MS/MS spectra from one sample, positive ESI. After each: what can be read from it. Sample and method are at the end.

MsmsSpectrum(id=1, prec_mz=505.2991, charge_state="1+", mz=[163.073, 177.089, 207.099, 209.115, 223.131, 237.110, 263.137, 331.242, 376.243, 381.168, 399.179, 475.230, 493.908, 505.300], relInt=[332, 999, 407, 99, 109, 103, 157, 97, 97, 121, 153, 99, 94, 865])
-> Formula: undetermined. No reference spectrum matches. RT 8.0 min.

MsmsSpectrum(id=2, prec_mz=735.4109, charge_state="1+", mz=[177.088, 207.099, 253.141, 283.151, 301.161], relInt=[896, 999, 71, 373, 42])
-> Formula candidates: C41H60NaO10+ 0.08. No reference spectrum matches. RT 8.1 min.

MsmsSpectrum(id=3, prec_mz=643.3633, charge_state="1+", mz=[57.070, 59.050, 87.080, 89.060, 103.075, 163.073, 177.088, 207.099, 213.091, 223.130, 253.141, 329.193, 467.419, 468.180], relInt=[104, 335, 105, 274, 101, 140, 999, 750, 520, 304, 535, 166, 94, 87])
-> Small ions: 89.060 C4H9O2+, 59.050 C3H7O+, 57.070 C4H9+. Possible markers: 89.060 (polyethylene glycol unit). Formula: undetermined. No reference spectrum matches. RT 8.2 min.

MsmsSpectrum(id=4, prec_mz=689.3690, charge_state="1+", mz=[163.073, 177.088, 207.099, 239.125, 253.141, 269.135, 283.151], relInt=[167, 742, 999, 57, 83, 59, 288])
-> Formula candidates: C39H54NaO9+ 0.09. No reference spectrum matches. RT 8.2 min.

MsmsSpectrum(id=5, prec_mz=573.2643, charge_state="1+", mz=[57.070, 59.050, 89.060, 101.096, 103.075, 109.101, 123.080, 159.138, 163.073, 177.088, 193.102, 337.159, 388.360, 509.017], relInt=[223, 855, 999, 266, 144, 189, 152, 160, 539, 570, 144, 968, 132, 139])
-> Small ions: 109.101 C8H13+, 89.060 C4H9O2+, 59.050 C3H7O+, 57.070 C4H9+. Possible markers: 89.060 (polyethylene glycol unit). Formula: undetermined. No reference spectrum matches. RT 8.2 min.

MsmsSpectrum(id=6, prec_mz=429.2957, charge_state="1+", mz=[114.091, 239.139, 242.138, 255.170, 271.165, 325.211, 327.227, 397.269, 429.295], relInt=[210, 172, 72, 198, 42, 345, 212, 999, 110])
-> C22H41N2O6+; most likely C22H40N2O6 as [M+H]+. No structure assigned. (p = 0.81). RT 8.2 min.
Assigned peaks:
  m/z 114.091 C6H12NO+
  m/z 239.139 C12H19N2O3+
  m/z 242.138 C12H20NO4+
  m/z 255.170 C13H23N2O3+
  m/z 271.165 C13H23N2O4+
  m/z 325.211 C17H29N2O4+
  m/z 327.227 C17H31N2O4+
  m/z 397.269 C21H37N2O5+
  m/z 429.295 C22H41N2O6+ (precursor)

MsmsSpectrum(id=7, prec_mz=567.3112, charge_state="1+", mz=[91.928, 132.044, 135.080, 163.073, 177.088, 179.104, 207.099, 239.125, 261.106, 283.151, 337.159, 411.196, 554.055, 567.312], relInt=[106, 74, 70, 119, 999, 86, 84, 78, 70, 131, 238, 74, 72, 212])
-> Formula: undetermined. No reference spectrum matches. RT 8.3 min.

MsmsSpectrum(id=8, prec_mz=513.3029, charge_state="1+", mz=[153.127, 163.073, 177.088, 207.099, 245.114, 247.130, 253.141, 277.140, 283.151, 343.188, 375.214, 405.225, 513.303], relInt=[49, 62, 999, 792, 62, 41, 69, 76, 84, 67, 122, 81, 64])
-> Formula candidates: C25H46NaO9+ 0.10. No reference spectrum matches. RT 8.5 min.

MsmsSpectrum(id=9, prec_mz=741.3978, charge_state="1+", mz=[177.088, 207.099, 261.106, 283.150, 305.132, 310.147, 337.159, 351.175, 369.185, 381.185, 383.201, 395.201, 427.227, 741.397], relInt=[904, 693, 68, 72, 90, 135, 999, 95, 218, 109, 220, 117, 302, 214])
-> Formula candidates: C33H61N2O16+ 0.08. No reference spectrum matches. RT 8.5 min.

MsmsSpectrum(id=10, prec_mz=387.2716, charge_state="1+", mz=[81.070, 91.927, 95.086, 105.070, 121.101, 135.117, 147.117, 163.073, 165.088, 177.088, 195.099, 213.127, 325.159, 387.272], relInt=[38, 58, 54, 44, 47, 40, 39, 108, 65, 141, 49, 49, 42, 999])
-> Small ions: 147.117 C11H15+, 135.117 C10H15+, 121.101 C9H13+, 105.070 C8H9+, 95.086 C7H11+, 81.070 C6H9+. Formula: undetermined. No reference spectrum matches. RT 8.7 min.

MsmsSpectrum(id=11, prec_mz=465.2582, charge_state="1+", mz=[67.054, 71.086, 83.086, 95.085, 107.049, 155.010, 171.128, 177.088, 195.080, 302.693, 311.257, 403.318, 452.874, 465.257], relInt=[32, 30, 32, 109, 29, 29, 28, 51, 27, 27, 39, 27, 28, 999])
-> Small ions: 95.085 C7H11+, 83.086 C6H11+, 71.086 C5H11+, 67.054 C5H7+. Formula: undetermined. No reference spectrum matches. RT 8.8 min.

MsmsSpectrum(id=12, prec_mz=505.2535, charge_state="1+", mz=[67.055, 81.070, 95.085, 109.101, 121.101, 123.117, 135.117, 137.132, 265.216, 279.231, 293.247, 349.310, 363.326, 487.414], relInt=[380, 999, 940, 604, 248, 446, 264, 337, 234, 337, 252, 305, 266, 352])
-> Small ions: 137.132 C10H17+, 135.117 C10H15+, 123.117 C9H15+, 121.101 C9H13+, 109.101 C8H13+, 95.085 C7H11+, 81.070 C6H9+, 67.055 C5H7+. Formula candidates: C24H42O9P+ 0.17. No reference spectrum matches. RT 8.8 min.

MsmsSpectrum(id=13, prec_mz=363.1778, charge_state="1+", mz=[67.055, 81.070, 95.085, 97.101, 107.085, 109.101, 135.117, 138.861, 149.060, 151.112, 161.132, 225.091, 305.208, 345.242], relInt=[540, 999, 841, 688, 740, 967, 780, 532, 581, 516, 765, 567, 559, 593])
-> Tentative composition C18H28NaO6+. The call may need more than this one scan. (p = 0.66). RT 8.9 min.
Assigned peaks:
  m/z 67.055 C5H7+
  m/z 81.070 C6H9+
  m/z 95.085 C7H11+
  m/z 97.101 C7H13+
  m/z 107.085 C8H11+
  m/z 109.101 C8H13+
  m/z 135.117 C10H15+
  m/z 149.060 C9H9O2+
  m/z 151.112 C10H15O+
  m/z 161.132 C12H17+
  m/z 225.091 C15H13O2+

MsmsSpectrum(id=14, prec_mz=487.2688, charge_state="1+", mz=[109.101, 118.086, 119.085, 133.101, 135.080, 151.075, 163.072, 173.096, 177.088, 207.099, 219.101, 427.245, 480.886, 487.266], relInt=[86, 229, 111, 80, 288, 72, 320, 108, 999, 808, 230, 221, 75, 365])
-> Small ions: 133.101 C10H13+, 119.085 C9H11+, 118.086 C5H12NO2+, 109.101 C8H13+. Formula: undetermined. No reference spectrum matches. RT 8.9 min.

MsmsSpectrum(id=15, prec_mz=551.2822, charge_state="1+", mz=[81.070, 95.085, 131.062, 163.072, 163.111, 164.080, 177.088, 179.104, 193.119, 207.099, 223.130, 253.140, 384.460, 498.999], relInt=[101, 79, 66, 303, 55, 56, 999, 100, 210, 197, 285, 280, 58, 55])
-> Small ions: 95.085 C7H11+, 81.070 C6H9+. Formula candidates: C27H44NaO10+ 0.13. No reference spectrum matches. RT 9.0 min.

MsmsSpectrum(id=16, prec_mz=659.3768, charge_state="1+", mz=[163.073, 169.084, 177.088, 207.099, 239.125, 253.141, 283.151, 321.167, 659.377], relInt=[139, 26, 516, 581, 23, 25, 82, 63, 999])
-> Tentative composition C35H56NaO10+. (p = 0.65). RT 9.1 min.
Assigned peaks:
  m/z 163.073 C8H12NaO2+
  m/z 169.084 C7H14NaO3+
  m/z 239.125 C11H20NaO4+
  m/z 253.141 C12H22NaO4+
  m/z 283.151 C13H24NaO5+
  m/z 321.167 C16H26NaO5+
  m/z 659.377 C35H56NaO10+ (precursor)

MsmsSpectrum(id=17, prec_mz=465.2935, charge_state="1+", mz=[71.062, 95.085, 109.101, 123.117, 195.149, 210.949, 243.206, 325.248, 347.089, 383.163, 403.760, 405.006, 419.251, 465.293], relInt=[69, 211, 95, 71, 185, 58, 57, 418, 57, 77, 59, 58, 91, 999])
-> Neutral losses: C2H6O to 419.251. Small ions: 123.117 C9H15+, 109.101 C8H13+, 95.085 C7H11+. Formula: undetermined. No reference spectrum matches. RT 9.2 min.

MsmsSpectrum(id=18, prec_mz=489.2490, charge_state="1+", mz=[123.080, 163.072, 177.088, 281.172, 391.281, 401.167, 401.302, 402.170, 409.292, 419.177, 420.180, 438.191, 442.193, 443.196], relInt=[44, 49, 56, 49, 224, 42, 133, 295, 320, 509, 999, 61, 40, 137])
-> Tentative composition C22H42NaO8S+. (p = 0.51). RT 9.2 min.
Assigned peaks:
  m/z 123.080 C8H11O+
  m/z 163.072 C8H12NaO2+
  m/z 281.172 C14H26NaO4+
  m/z 391.281 C22H40NaO4+
  m/z 409.292 C22H42NaO5+

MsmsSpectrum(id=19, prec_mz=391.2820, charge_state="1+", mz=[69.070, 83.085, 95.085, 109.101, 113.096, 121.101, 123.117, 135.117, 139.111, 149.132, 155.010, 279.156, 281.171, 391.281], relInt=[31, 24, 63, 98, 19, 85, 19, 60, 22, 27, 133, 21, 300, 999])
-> C22H40NaO4+; most likely C22H40O4 as [M+Na]+. No structure assigned. (p = 0.79). RT 9.3 min.
Assigned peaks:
  m/z 69.070 C5H9+
  m/z 83.085 C6H11+
  m/z 95.085 C7H11+
  m/z 109.101 C8H13+
  m/z 113.096 C7H13O+
  m/z 121.101 C9H13+
  m/z 123.117 C9H15+
  m/z 135.117 C10H15+
  m/z 139.111 C9H15O+
  m/z 149.132 C11H17+
  m/z 279.156 C14H24NaO4+
  m/z 281.171 C14H26NaO4+
  m/z 391.281 C22H40NaO4+ (precursor)

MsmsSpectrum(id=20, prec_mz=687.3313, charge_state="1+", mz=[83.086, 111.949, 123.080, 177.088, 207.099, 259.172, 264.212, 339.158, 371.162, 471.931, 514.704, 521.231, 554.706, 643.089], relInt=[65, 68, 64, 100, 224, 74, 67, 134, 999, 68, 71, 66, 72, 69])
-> Small ions: 83.086 C6H11+. Formula: undetermined. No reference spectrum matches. RT 9.4 min.

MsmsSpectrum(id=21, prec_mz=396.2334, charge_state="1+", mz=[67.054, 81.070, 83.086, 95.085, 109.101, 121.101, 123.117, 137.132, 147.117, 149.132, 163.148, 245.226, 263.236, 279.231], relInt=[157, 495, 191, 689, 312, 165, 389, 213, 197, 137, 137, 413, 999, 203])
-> Small ions: 163.148 C12H19+, 149.132 C11H17+, 147.117 C11H15+, 137.132 C10H17+, 123.117 C9H15+, 121.101 C9H13+, 109.101 C8H13+, 95.085 C7H11+, 83.086 C6H11+, 81.070 C6H9+, 67.054 C5H7+. Formula: undetermined. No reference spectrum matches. RT 9.4 min.

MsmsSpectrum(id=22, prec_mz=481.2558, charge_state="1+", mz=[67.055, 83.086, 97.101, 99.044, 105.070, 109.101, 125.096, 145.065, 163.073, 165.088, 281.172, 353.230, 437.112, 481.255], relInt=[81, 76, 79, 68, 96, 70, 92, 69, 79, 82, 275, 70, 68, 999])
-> Small ions: 109.101 C8H13+, 105.070 C8H9+, 97.101 C7H13+, 83.086 C6H11+, 67.055 C5H7+. Formula: undetermined. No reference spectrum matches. RT 9.5 min.

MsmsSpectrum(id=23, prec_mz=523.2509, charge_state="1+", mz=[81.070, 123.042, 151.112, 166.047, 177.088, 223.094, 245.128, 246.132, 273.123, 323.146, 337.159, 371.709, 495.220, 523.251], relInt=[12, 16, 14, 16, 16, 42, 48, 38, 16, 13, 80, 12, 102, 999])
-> Neutral losses: C2H4 to 495.220. Small ions: 81.070 C6H9+. Formula: undetermined. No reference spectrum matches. RT 9.5 min.

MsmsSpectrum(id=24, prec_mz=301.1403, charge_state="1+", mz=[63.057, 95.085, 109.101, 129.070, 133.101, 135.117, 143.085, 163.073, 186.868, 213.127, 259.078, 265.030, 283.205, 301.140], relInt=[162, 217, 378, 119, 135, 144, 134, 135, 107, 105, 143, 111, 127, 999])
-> Tentative composition C16H22NaO4+. (p = 0.65). RT 9.6 min.
Assigned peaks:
  m/z 95.085 C7H11+
  m/z 109.101 C8H13+
  m/z 129.070 C10H9+
  m/z 133.101 C10H13+
  m/z 135.117 C10H15+
  m/z 143.085 C11H11+
  m/z 163.073 C8H12NaO2+
  m/z 213.127 C15H17O+
  m/z 301.140 C16H22NaO4+ (precursor)

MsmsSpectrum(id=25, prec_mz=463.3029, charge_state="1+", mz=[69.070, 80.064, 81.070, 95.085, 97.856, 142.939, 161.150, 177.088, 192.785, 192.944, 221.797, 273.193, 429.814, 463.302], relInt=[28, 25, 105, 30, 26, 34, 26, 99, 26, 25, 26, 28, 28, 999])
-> Small ions: 95.085 C7H11+, 81.070 C6H9+, 69.070 C5H9+. Formula: undetermined. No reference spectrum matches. RT 9.7 min.

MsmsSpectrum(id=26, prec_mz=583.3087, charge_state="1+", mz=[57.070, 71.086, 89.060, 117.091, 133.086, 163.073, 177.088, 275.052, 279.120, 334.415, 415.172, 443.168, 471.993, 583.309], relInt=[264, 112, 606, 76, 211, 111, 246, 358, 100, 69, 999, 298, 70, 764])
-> Small ions: 89.060 C4H9O2+, 71.086 C5H11+, 57.070 C4H9+. Possible markers: 89.060 (polyethylene glycol unit). Formula: undetermined. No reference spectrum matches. RT 9.8 min.

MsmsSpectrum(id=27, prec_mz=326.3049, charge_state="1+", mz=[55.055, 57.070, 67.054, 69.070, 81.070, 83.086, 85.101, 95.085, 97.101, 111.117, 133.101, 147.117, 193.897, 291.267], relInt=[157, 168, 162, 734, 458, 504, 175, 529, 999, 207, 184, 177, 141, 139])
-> C20H40NO2+; most likely C20H36O2 as [M+NH4]+. No structure assigned. (p = 0.71). RT 10.0 min.
Assigned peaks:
  m/z 55.055 C4H7+
  m/z 57.070 C4H9+
  m/z 67.054 C5H7+
  m/z 69.070 C5H9+
  m/z 81.070 C6H9+
  m/z 83.086 C6H11+
  m/z 85.101 C6H13+
  m/z 95.085 C7H11+
  m/z 97.101 C7H13+
  m/z 111.117 C8H15+
  m/z 133.101 C10H13+
  m/z 147.117 C11H15+
  m/z 291.267 C20H35O+

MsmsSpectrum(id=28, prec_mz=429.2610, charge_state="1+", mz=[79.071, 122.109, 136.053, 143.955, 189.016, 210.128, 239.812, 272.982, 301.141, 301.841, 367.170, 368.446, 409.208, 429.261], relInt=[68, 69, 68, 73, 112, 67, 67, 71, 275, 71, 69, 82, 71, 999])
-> The ion is C24H38NaO5+. This scan alone may not settle the call. RT 10.1 min.

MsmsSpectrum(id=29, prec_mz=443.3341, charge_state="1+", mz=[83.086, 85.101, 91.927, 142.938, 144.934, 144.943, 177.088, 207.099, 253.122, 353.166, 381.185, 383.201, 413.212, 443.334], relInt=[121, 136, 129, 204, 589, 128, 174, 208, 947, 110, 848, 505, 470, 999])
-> Small ions: 85.101 C6H13+, 83.086 C6H11+. Formula: undetermined. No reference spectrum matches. RT 10.2 min.

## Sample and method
Species: Methanobacterium
Mass spectrometer: Q-Exactive
Study design: Untargeted LC-MS/MS natural product screening of a methane-producing archaeon (Methanobacterium). Wild type, a 15N-labelled wild type and a knockout strain were each run in duplicate.
Treatment: 15N labelling
Method: Q-Exactive, MS2 high resolution
Genotype: wild type
Study: Methanobacter - Natural Product screen
Tags: Natural Products, Screening, Methane Bacteria, Metabolomics
